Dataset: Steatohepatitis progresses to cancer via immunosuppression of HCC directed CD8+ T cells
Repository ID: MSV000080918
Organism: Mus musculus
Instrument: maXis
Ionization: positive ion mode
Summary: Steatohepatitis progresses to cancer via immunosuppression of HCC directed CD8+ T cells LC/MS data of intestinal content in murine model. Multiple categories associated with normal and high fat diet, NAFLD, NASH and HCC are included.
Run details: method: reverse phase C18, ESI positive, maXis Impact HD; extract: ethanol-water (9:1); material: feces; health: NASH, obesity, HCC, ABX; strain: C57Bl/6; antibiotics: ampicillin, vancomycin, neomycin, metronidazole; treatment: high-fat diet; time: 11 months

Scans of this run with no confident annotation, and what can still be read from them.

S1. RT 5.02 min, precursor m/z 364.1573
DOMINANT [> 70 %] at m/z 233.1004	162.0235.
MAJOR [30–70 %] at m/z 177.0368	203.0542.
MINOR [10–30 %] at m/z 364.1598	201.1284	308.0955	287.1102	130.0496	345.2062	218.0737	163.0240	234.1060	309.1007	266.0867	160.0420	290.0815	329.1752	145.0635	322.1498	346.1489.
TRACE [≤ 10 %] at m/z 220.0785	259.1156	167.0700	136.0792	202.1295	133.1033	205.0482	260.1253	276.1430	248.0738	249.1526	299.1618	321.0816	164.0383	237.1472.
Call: Losses from the precursor: C4H8 to 308.0955. By mass alone: 130.0496 C5H8NO3+.

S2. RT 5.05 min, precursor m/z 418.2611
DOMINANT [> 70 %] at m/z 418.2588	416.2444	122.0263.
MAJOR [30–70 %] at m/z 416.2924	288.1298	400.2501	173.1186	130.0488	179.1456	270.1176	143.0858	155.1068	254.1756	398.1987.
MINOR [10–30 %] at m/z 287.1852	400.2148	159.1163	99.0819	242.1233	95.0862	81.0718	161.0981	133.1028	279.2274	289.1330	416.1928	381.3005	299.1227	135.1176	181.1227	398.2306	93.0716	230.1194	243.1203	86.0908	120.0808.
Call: Losses from the precursor: H2O to 400.2501. By mass alone: 155.1068 C9H15O2+, 143.0858 C11H11+, 120.0808 C8H10N+. Commonly read as 120.0808 (phenylalanine immonium), though other structures fit.

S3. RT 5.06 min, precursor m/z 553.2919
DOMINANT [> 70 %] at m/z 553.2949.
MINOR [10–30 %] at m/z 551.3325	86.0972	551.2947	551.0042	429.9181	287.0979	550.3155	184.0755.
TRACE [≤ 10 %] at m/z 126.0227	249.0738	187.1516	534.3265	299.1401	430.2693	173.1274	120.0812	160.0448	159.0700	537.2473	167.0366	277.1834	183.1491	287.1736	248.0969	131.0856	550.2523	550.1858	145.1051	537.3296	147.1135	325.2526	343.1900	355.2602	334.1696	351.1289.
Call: By mass alone: 131.0856 C10H11+, 120.0812 C8H10N+. Commonly read as 120.0812 (phenylalanine immonium), though other structures fit.

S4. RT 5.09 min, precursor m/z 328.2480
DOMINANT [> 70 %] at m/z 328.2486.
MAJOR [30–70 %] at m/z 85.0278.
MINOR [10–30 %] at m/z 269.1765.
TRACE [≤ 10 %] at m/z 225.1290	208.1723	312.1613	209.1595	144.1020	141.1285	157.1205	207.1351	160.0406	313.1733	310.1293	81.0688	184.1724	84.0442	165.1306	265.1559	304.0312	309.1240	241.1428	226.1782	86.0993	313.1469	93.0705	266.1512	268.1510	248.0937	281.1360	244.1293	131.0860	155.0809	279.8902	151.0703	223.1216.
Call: Ion formula C18H34NO4+; adduct and structure open.

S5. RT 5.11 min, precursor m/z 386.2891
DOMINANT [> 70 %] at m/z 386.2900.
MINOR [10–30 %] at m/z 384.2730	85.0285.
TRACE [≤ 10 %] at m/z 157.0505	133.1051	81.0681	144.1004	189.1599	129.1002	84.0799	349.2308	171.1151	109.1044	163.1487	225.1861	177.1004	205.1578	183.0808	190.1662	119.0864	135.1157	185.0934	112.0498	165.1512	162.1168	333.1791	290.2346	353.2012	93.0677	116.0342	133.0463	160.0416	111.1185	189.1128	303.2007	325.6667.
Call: Ion formula probably C21H40NO5+. This scan alone may not settle the call.

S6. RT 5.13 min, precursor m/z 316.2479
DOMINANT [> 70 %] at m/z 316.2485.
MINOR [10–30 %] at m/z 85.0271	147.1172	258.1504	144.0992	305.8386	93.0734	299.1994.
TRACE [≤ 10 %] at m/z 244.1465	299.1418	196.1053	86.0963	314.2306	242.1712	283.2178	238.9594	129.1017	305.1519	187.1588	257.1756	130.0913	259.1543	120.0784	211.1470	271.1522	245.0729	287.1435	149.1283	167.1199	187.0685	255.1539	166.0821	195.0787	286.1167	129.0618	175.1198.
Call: Ion formula probably C17H34NO4+. This scan alone may not settle the call.

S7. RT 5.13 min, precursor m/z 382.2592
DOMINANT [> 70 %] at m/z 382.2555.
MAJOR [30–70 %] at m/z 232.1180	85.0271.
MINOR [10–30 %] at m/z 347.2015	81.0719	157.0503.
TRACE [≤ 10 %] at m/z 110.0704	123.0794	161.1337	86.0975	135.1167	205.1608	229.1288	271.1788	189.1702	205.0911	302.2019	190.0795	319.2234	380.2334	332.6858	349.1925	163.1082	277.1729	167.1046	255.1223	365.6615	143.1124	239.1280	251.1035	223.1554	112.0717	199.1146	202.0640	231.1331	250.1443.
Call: By mass alone: 163.1082 C6H15N2O3+, 135.1167 C10H15+.

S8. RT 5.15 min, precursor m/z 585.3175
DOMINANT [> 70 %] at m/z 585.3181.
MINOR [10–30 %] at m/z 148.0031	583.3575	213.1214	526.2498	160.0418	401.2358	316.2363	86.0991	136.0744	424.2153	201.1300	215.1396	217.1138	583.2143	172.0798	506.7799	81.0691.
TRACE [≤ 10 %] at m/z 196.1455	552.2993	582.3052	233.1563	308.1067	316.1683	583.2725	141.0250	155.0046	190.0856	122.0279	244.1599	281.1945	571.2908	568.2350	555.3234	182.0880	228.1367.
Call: Ion formula probably C27H50N2NaO8S+. This ion alone may not settle the call.
Peak formulas, by exact mass: 81.0691 C6H9+; 122.0279 C3H8NO2S+; 141.0250 C6H7NOS+•; 155.0046 C6H5NO2S+•; 160.0418 C6H10NO2S+; 172.0798 C8H14NOS+; 182.0880 C9H14N2S+•; 190.0856 C11H12NO2+; 201.1300 C11H21OS+; 213.1214 C8H18N2NaO3+; 215.1396 C10H19N2O3+; 228.1367 C13H19NNaO+; 233.1563 C12H25O2S+; 281.1945 C17H29OS+; 401.2358 C21H37O5S+; 585.3181 C27H50N2NaO8S+ precursor
